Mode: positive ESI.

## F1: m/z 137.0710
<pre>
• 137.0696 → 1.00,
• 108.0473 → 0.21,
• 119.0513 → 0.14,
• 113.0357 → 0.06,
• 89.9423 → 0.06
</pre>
Ion formula C7H9N2O+; adduct and structure open. Retention time: 0.7 min.

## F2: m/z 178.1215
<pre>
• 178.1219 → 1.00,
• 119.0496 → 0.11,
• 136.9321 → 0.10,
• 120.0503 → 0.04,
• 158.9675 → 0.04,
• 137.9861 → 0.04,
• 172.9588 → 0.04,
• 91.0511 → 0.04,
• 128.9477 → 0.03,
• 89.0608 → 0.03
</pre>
Tentative composition C11H16NO+. This scan alone may not settle the call. Retention time: 2.0 min.

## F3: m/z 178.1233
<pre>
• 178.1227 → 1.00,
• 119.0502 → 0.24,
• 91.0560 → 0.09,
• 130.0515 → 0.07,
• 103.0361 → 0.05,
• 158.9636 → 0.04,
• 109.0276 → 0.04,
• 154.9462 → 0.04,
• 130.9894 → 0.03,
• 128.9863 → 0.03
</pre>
Ion formula C11H16NO+; adduct and structure open. This scan alone may not settle the call. Retention time: 2.0 min.

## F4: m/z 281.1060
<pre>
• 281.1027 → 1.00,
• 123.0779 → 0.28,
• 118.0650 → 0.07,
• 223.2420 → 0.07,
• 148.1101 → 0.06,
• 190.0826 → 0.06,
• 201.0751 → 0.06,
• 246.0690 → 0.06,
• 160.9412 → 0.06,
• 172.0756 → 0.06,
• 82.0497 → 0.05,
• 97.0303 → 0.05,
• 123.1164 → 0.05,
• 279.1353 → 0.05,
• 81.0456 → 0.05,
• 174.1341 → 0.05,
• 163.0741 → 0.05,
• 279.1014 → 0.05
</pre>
Neutral losses: H2O + NH3 to 246.0690. Low-mass fragments fit 123.1164 C9H15+, 118.0650 C8H8N+, 81.0456 C4H5N2+. Retention time: 2.1 min.

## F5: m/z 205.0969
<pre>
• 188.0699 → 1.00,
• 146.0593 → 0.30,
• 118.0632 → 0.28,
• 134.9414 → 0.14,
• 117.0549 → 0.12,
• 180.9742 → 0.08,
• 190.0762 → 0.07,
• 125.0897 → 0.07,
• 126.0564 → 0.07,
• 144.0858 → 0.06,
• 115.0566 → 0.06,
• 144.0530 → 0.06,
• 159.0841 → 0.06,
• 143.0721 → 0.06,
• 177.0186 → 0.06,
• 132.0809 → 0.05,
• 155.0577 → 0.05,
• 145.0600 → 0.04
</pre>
[M+H]+ of C11H12N2O2, probably Tryptophan, NC(Cc1c[nH]c2ccccc12)C(=O)O. Class: Indoles and derivatives. This scan alone may not settle the call. Confidence 0.79. Retention time: 2.1 min.
Ranked candidates for C11H12N2O2 [M+H]+: Tryptophan, NC(Cc1c[nH]c2ccccc12)C(=O)O, p=0.79 | not listed, p=0.21

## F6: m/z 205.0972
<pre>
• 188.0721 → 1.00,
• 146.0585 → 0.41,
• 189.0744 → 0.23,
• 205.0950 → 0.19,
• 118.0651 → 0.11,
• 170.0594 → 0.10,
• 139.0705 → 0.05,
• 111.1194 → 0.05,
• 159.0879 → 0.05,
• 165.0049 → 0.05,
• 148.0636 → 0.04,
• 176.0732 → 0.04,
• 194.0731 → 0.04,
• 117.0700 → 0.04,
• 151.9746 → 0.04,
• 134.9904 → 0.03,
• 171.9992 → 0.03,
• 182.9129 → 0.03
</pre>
Ion formula C11H13N2O2+; adduct and structure open. This scan alone may not settle the call. Retention time: 2.1 min.

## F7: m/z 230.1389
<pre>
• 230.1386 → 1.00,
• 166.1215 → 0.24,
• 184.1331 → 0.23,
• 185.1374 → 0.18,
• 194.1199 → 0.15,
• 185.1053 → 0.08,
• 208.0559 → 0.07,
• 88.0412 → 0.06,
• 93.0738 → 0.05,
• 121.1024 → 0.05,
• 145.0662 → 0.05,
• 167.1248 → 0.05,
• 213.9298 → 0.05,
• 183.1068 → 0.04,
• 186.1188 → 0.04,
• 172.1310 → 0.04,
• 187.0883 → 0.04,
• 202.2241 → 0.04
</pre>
Fragments: 184.1331 C10H18NO2+, 166.1215 C10H16NO+. Ion formula C11H20NO4+; adduct and structure open. Retention time: 2.1 min.

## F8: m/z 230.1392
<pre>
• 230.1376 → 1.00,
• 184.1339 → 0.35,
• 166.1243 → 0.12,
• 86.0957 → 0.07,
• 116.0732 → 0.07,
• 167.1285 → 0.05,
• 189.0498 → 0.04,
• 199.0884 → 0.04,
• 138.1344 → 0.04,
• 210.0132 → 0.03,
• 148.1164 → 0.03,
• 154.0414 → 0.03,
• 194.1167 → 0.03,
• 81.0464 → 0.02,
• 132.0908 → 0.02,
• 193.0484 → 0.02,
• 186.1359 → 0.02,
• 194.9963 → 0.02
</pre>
C11H20NO4+; most likely C11H19NO4 as [M+H]+. No structure assigned. Class: Carboxylic acids and derivatives. This scan alone may not settle the call. Confidence 0.91. Retention time: 2.2 min.

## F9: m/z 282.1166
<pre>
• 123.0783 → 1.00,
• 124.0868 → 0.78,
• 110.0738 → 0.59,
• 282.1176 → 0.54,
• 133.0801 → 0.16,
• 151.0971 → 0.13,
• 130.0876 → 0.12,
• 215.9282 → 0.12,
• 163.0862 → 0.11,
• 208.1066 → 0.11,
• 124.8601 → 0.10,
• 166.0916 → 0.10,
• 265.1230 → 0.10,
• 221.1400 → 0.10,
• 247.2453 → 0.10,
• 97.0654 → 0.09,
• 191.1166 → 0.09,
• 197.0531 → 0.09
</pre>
Tentative composition C13H17N2O5+. What was isolated is the M+1 isotope of that ion. Retention time: 2.2 min.

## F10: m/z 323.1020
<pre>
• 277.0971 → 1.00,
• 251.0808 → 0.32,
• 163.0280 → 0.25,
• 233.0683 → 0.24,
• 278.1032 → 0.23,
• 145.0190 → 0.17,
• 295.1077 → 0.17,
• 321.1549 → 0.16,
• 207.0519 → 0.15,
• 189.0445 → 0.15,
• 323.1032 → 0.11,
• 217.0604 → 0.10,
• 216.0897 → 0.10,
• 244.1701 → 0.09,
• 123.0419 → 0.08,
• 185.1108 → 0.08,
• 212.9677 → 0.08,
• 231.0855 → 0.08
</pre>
Fragment formulas: 295.1077 C17H15N2O3+, 277.0971 C17H13N2O2+, 251.0808 C15H11N2O2+, 217.0604 C11H9N2O3+. Tentative composition C18H15N2O4+. Confidence 0.61. Retention time: 2.3 min.

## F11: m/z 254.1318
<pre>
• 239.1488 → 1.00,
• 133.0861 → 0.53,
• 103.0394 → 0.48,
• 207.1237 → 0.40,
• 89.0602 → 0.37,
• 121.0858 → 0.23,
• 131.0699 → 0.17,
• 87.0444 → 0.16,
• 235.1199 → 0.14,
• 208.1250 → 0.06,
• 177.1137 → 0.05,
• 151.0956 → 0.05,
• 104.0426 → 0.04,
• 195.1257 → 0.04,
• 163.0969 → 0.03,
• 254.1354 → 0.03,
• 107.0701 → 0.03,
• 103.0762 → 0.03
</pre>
Unknown. Retention time: 2.3 min.

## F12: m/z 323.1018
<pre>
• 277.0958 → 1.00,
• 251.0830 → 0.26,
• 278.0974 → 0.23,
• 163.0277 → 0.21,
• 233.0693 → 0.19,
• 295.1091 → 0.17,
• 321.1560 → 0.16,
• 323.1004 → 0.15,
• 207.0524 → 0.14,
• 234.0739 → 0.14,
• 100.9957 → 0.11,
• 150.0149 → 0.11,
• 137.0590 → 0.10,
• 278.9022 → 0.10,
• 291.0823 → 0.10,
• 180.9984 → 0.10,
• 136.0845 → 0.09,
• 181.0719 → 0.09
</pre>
Tentative composition C16H16N2NaO4+. This scan alone may not settle the call. Confidence 0.66. Retention time: 2.3 min.
Ranked candidates for C16H16N2O4 [M+Na]+: Phenmedipham, COC(=O)Nc1cccc(OC(=O)Nc2cccc(C)c2)c1, p=0.16 | not listed, p=0.84

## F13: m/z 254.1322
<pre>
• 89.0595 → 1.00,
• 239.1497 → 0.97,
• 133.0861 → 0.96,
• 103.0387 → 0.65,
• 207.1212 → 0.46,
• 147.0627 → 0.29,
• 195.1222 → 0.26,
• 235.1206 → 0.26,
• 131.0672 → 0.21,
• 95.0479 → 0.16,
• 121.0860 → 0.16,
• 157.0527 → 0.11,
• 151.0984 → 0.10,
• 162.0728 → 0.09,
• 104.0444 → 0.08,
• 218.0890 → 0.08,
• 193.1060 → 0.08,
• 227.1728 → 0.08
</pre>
Unassigned. Retention time: 2.3 min.

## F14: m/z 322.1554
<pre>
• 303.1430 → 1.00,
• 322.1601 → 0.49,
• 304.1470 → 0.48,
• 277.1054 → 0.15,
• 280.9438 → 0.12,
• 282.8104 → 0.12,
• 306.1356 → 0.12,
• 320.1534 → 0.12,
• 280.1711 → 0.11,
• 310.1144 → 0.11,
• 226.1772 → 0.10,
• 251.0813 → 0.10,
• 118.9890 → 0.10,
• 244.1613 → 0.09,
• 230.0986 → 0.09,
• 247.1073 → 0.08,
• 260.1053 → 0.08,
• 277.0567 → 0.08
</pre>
No confident match or formula. Retention time: 2.3 min.

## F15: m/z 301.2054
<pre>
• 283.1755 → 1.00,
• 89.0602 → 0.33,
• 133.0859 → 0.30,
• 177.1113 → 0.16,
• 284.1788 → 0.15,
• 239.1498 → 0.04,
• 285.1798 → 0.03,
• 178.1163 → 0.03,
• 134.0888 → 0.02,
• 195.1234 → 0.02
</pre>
Low-mass fragments fit 89.0602 C4H9O2+. Retention time: 2.5 min.

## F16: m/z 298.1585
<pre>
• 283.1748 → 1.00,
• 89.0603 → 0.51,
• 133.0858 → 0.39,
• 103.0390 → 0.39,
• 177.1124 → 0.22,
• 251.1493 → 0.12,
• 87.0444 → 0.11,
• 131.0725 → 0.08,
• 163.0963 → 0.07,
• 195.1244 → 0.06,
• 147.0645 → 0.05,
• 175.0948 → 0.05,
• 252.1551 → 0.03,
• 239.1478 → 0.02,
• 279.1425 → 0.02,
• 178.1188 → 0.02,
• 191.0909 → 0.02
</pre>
Low-mass fragments fit 89.0603 C4H9O2+, 87.0444 C4H7O2+. Retention time: 2.5 min.

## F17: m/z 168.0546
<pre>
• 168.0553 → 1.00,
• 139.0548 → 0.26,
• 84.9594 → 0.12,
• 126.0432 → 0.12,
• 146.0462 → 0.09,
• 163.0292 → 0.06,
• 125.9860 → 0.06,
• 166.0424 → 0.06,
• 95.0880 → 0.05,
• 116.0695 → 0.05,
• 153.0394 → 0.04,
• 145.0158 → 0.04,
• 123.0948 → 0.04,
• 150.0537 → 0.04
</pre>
Neutral losses: C2H2O to 126.0432. Retention time: 2.5 min.

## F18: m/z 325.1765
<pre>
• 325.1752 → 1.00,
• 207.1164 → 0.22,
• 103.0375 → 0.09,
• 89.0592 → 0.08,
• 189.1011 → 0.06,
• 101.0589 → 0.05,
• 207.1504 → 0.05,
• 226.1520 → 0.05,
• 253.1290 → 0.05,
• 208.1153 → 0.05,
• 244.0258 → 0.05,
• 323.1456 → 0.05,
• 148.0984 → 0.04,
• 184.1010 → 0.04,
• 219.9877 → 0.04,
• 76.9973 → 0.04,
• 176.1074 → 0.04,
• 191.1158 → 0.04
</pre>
Tentative composition C16H25N2O5+. This scan alone may not settle the call. Retention time: 2.5 min.

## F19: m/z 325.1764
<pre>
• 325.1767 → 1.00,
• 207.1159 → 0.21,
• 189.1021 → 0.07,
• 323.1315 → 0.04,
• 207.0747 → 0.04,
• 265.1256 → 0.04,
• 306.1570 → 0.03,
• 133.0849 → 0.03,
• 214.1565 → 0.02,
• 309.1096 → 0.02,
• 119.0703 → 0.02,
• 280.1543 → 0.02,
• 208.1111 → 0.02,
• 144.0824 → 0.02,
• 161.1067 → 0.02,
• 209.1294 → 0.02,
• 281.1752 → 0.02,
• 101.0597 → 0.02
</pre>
Tentative composition C16H25N2O5+. This scan alone may not settle the call. Retention time: 2.5 min.

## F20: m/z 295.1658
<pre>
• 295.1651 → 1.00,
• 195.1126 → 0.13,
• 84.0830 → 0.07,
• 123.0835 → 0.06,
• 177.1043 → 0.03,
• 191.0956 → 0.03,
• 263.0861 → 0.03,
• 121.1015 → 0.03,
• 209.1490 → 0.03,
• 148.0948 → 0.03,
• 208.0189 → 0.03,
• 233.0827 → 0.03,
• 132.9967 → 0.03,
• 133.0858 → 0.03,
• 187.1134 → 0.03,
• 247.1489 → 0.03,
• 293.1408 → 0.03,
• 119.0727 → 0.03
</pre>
Ion formula C15H23N2O4+; adduct and structure open. This scan alone may not settle the call. Retention time: 2.5 min.

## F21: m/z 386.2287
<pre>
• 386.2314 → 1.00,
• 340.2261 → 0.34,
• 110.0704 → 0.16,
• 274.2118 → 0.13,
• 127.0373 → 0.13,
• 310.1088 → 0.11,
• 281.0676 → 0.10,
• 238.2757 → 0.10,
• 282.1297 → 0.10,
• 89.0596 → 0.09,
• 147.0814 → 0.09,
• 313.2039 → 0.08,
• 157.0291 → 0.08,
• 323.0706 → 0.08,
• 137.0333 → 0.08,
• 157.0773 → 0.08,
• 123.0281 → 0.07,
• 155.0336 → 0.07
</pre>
Low-mass fragments fit 110.0704 C5H8N3+, 89.0596 C4H9O2+. Retention time: 2.5 min.

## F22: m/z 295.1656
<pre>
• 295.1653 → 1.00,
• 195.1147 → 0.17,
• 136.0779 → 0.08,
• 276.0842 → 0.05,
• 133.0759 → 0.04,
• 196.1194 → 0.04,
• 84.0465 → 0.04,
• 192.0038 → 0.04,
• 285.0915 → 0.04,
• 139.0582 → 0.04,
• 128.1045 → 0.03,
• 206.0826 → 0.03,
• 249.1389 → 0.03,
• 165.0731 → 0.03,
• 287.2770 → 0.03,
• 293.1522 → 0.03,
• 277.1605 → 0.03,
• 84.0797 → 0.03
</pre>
Tentative composition C15H23N2O4+. This scan alone may not settle the call. Retention time: 2.5 min.

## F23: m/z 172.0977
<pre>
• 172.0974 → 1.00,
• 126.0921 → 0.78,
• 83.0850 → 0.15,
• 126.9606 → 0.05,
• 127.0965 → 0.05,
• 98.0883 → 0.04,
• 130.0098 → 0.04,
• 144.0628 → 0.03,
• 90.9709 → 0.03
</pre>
Ion formula C8H14NO3+; adduct and structure open. This scan alone may not settle the call. Retention time: 2.6 min.

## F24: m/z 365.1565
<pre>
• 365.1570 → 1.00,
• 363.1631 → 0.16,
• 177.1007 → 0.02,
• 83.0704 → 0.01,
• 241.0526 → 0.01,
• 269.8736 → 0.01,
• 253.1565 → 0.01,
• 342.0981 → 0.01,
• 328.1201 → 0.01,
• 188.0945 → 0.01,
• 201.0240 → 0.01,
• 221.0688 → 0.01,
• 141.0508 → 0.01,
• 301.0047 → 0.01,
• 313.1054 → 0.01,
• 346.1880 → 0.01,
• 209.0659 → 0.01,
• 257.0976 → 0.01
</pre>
No annotation. Retention time: 2.6 min.

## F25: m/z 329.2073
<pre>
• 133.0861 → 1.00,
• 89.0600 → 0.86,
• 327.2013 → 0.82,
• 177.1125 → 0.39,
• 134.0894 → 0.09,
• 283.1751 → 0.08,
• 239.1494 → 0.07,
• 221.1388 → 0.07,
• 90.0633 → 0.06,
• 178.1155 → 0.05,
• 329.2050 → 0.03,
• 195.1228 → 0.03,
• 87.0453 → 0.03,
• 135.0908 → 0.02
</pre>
Low-mass fragments fit 133.0861 C6H13O3+, 89.0600 C4H9O2+. Retention time: 2.6 min.

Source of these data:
Sample origin: Homo sapiens
Instrument: maXis impact HD
Extract: 90% ethanol-water
Material: stool (fecal swab)
Method: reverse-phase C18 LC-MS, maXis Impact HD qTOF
Dataset: American Gut Phase 1 - Metabolomics
Keywords: human, stool, fecal, metabolome
